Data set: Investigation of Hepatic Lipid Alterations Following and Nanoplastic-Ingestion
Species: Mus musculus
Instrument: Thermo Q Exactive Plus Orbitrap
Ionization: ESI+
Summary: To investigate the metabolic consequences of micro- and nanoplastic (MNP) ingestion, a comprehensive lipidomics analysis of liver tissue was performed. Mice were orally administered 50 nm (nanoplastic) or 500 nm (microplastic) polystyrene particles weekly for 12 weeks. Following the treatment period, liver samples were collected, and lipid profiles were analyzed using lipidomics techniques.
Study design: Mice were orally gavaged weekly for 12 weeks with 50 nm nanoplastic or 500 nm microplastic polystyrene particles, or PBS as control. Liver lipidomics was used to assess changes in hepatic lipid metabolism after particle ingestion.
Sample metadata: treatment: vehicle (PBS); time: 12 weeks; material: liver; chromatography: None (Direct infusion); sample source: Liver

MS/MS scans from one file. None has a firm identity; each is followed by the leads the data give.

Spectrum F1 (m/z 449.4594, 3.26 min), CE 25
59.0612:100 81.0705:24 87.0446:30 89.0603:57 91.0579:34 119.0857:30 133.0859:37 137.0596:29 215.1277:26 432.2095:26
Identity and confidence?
Fragments with one fitting formula: 89.0603 C4H9O2+, 87.0446 C4H7O2+, 81.0705 C6H9+, 59.0612 C2H7N2+. Possible markers: 89.0603 (polyethylene glycol unit). No formula scored well. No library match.

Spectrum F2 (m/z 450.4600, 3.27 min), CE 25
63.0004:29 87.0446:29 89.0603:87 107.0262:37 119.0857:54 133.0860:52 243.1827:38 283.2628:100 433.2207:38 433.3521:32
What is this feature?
Fragments with one fitting formula: 89.0603 C4H9O2+, 87.0446 C4H7O2+. Possible markers: 89.0603 (polyethylene glycol unit). No formula scored well. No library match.

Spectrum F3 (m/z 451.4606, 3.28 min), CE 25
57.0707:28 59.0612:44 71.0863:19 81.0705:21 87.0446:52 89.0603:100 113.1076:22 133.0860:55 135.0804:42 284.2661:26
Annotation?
Fragments with one fitting formula: 89.0603 C4H9O2+, 87.0446 C4H7O2+, 81.0705 C6H9+, 71.0863 C5H11+, 59.0612 C2H7N2+, 57.0707 C4H9+. Possible markers: 89.0603 (polyethylene glycol unit). No formula scored well. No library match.
